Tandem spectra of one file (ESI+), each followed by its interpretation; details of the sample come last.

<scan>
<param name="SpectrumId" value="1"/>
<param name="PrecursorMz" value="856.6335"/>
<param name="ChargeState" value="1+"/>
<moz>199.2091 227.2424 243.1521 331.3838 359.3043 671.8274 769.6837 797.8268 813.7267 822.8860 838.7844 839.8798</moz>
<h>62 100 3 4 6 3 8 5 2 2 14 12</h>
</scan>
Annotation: Best ion formula, uncertain: C44H90NO14+. A better scan would help confirm this. Some main peaks are unassigned, so the spectrum may be mixed. Elutes at 30.1 min.

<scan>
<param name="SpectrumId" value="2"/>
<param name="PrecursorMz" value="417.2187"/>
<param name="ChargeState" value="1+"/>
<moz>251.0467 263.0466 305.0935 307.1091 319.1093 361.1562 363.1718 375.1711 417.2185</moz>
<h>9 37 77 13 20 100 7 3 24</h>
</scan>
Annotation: Mass differences fit C4H8 to 361.1562. Tentative formulas, best first: C24H34O4P+ (92% of fragment height). Elutes at 30.2 min.

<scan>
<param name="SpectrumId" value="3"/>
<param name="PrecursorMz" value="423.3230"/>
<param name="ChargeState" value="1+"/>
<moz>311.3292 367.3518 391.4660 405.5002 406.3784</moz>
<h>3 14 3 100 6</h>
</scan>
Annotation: Ion formula C27H44NaO2+; adduct and structure open. This ion alone may not settle the call. Some main peaks are unassigned, so the spectrum may be mixed. Elutes at 30.5 min.

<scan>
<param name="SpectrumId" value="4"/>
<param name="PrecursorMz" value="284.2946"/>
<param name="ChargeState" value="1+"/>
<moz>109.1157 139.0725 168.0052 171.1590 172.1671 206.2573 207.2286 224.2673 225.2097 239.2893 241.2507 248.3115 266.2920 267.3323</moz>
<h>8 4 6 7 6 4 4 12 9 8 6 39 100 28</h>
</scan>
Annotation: Ion formula C18H38NO+; adduct and structure open. Some main peaks are unassigned, so the spectrum may be mixed. Elutes at 30.5 min.

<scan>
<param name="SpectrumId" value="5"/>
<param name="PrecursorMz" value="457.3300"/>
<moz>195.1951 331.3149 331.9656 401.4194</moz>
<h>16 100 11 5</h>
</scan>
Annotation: Best ion formula, uncertain: C29H45O4+. A better scan would help confirm this. Some main peaks are unassigned, so the spectrum may be mixed. Elutes at 30.6 min.

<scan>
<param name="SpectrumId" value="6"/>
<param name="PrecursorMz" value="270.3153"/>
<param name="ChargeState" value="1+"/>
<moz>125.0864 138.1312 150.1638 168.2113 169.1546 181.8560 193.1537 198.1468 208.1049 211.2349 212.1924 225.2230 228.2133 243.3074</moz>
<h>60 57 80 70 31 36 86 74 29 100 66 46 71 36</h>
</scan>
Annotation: Ion formula C18H40N+; adduct and structure open. Some main peaks are unassigned, so the spectrum may be mixed. Elutes at 30.6 min.

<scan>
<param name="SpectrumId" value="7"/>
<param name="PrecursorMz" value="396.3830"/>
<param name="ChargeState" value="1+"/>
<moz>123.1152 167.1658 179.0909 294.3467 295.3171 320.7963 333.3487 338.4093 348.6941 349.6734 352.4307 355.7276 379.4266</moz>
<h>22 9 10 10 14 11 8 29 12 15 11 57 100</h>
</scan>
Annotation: Best ion formula, uncertain: C25H50NO2+. A better scan would help confirm this. Some main peaks are unassigned, so the spectrum may be mixed. Elutes at 30.7 min.

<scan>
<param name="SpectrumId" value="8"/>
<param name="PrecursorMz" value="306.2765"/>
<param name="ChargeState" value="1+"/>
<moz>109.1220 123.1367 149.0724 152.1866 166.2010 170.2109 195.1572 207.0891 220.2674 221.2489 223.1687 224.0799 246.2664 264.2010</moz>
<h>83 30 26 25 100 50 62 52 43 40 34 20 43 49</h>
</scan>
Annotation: Best ion formula, uncertain: C18H37NNaO+. This ion alone may not settle the call. Some main peaks are unassigned, so the spectrum may be mixed. Elutes at 30.8 min.

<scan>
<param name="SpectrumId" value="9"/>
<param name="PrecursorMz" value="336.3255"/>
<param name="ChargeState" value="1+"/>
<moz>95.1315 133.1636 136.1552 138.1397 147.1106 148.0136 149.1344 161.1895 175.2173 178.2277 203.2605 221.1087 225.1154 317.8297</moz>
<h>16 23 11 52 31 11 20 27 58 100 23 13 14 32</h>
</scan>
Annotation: Best ion formula, uncertain: C22H42NO+. A better scan would help confirm this. Some main peaks are unassigned, so the spectrum may be mixed. Elutes at 30.8 min.

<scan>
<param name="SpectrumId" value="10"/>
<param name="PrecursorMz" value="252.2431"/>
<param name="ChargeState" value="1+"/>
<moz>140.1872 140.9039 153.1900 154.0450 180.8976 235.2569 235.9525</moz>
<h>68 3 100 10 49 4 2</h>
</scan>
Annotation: Ion formula C15H30N3+; adduct and structure open. A better scan would help confirm this. Some main peaks are unassigned, so the spectrum may be mixed. Elutes at 30.8 min.

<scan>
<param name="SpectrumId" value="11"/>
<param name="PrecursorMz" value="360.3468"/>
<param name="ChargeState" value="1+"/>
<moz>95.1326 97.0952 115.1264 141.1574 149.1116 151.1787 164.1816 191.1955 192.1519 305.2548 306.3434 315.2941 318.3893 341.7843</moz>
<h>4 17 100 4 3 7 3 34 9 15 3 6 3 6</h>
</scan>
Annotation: Best ion formula, uncertain: C21H46NO3+. Some main peaks are unassigned, so the spectrum may be mixed. Elutes at 30.8 min.

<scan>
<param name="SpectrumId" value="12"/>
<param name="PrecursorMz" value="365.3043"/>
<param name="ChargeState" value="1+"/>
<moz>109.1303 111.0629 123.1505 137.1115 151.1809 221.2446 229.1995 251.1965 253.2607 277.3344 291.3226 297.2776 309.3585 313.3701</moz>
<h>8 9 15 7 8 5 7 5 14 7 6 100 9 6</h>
<ann>"" "" "" "" "" "" "" "" "" "" "" "C19H37O2+ loss of C4H4O" "" ""</ann>
</scan>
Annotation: Best ion formula, uncertain: C23H41O3+. (p = 0.76). Elutes at 30.8 min.

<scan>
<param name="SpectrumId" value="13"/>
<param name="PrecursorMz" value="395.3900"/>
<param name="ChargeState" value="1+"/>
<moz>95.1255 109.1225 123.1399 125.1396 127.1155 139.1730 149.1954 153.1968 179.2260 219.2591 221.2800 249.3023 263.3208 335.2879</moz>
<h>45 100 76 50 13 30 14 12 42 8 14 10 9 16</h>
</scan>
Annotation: Ion formula C26H51O2+; adduct and structure open. A better scan would help confirm this. Some main peaks are unassigned, so the spectrum may be mixed. Elutes at 30.8 min.

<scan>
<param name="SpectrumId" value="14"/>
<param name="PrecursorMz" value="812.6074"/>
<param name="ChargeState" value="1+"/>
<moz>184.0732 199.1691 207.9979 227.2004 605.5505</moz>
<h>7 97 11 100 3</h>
<ann>"" "C12H23O2+" "" "C14H27O2+" ""</ann>
</scan>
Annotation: Likely CCCCCCCCCCCC(=O)OCCOCCOCCOCCOCCOCCOCCOCCOCCOCCOC(=O)CCCCCCCCC or a close isomer (C42H82O13, [M+NH4]+). (p = 0.76). Elutes at 30.9 min.

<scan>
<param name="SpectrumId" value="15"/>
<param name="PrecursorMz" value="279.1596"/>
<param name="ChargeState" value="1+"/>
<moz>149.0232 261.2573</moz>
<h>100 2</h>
<ann>"C8H5O3+" ""</ann>
</scan>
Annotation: Tentatively Dibutyl phthalate, CCCCOC(=O)c1ccccc1C(=O)OCCCC or a related isomer (C16H22O4, [M+H]+). Likely class: Benzene and substituted derivatives. (p = 0.52). Elutes at 31.0 min.
Structure candidates for C16H22O4 [M+H]+, most likely first: Dibutyl phthalate, CCCCOC(=O)c1ccccc1C(=O)OCCCC: 0.52; Diisobutyl phthalate, CC(C)COC(=O)c1ccccc1C(=O)OCC(C)C: 0.07; MEHP, CCCCC(CC)COC(=O)c1ccccc1C(=O)O: 0.05; not listed: 0.36

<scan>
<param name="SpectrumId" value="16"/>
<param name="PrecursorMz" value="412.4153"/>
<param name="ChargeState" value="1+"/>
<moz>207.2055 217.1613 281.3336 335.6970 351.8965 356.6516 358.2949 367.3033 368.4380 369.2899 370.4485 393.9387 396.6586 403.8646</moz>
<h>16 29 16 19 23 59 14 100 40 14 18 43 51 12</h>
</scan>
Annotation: Best ion formula, uncertain: C26H54NO2+. A better scan would help confirm this. Some main peaks are unassigned, so the spectrum may be mixed. Elutes at 31.1 min.

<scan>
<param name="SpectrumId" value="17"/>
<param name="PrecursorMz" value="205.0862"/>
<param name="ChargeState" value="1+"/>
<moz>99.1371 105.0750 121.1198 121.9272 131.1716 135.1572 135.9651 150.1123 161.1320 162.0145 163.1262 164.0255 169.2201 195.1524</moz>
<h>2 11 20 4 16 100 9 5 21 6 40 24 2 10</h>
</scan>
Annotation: Best ion formula, uncertain: C12H13O3+. A better scan would help confirm this. Some main peaks are unassigned, so the spectrum may be mixed. Elutes at 31.1 min.

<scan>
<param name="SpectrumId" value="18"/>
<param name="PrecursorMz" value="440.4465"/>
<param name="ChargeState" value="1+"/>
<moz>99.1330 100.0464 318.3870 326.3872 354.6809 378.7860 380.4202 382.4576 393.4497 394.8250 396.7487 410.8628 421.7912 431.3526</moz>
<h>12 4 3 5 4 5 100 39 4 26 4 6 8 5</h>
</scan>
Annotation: Best ion formula, uncertain: C28H58NO2+. A better scan would help confirm this. Some main peaks are unassigned, so the spectrum may be mixed. Elutes at 31.1 min.

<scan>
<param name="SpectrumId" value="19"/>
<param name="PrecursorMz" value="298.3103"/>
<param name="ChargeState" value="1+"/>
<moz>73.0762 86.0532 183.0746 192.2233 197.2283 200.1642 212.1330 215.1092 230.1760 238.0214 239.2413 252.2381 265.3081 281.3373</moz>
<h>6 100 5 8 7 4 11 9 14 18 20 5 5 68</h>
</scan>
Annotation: Ion formula C19H40NO+; adduct and structure open. Some main peaks are unassigned, so the spectrum may be mixed. Elutes at 31.1 min.

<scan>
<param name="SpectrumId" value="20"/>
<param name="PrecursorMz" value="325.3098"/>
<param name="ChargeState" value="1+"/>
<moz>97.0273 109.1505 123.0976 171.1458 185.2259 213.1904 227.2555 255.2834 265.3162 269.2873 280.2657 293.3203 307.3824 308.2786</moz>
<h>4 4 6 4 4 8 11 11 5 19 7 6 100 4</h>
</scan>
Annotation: Ion formula C21H41O2+; adduct and structure open. A better scan would help confirm this. Some main peaks are unassigned, so the spectrum may be mixed. Elutes at 31.1 min.

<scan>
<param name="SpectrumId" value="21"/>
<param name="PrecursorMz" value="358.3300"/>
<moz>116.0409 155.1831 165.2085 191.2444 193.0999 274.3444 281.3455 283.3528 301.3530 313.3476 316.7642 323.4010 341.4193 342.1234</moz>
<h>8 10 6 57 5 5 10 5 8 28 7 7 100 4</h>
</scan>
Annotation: Best ion formula, uncertain: C21H44NO3+. A better scan would help confirm this. Some main peaks are unassigned, so the spectrum may be mixed. Elutes at 31.2 min.

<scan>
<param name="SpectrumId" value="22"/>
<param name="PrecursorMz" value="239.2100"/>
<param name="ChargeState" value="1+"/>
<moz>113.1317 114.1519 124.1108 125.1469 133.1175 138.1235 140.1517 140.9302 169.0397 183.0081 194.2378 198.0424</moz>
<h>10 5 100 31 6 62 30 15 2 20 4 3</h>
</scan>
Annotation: Ion formula C14H27N2O+; adduct and structure open. A better scan would help confirm this. Some main peaks are unassigned, so the spectrum may be mixed. Elutes at 31.2 min.

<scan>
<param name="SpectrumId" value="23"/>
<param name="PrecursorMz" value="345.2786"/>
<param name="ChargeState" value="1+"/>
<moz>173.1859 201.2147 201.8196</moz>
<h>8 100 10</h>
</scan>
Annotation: Ion formula C23H37O2+; adduct and structure open. A better scan would help confirm this. Some main peaks are unassigned, so the spectrum may be mixed. Elutes at 31.2 min.

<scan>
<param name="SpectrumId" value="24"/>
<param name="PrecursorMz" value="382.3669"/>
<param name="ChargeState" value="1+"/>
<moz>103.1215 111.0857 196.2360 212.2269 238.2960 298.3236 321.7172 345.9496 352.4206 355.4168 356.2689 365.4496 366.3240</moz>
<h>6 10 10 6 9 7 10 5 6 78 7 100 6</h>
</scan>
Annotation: Best ion formula, uncertain: C24H48NO2+. A better scan would help confirm this. Some main peaks are unassigned, so the spectrum may be mixed. Elutes at 31.2 min.

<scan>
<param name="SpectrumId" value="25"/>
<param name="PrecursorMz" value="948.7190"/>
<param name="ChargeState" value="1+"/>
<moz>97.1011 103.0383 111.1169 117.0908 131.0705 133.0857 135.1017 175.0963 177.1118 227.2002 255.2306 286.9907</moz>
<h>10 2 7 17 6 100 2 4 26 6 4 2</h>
<ann>"C7H13+" "" "C8H15+" "C6H13O2+" "C6H11O3+" "C6H13O3+" "" "C8H15O4+" "C8H17O4+" "C14H27O2+" "C16H31O2+" ""</ann>
</scan>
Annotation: Tentatively CCCCCCCCCCCCCCCCCCOCCOCCOCCOCCOCCOCCOCCOCCOCCOCCOCCOCCOCCOCCOCCO or a related isomer (C48H98O16, [M+NH4]+). Likely class: Organooxygen compounds. (p = 0.61). Elutes at 31.2 min.
Structure candidates for C48H98O16 [M+NH4]+, most likely first: CCCCCCCCCCCCCCCCCCOCCOCCOCCOCCOCCOCCOCCOCCOCCOCCOCCOCCOCCOCCOCCO: 0.61; not listed: 0.39

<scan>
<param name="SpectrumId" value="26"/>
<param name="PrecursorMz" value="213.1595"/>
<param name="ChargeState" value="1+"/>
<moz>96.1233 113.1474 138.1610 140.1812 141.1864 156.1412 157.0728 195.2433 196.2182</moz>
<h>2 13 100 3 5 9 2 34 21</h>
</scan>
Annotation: Best ion formula, uncertain: C11H21N2O2+. Some main peaks are unassigned, so the spectrum may be mixed. Elutes at 31.3 min.

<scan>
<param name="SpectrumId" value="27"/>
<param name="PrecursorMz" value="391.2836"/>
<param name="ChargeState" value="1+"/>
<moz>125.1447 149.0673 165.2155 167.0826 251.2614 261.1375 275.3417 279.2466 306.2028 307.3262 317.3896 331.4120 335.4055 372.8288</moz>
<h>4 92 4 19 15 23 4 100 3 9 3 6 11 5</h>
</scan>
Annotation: Ion formula C24H39O4+; adduct and structure open. A better scan would help confirm this. Some main peaks are unassigned, so the spectrum may be mixed. Elutes at 31.4 min.

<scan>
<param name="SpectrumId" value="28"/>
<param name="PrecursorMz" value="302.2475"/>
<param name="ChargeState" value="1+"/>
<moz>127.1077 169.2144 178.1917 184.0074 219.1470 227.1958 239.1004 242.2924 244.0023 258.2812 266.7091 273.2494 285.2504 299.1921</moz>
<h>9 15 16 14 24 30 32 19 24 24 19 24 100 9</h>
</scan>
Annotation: Best ion formula, uncertain: C20H32NO+. Some main peaks are unassigned, so the spectrum may be mixed. Elutes at 31.5 min.

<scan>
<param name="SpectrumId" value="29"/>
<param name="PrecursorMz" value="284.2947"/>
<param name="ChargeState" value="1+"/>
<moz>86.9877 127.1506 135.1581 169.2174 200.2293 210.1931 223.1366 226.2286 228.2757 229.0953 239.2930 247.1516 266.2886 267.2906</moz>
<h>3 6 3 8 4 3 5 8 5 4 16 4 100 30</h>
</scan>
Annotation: Ion formula C18H38NO+; adduct and structure open. Some main peaks are unassigned, so the spectrum may be mixed. Elutes at 31.6 min.

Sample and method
Organism or sample type: Homo sapiens
MS platform: LTQ Orbitrap Velos
Time: 48 h
Method: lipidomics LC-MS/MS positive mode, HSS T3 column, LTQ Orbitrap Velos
Treatment: icMERS-CoV infection
Material: primary human airway epithelial cells
Title: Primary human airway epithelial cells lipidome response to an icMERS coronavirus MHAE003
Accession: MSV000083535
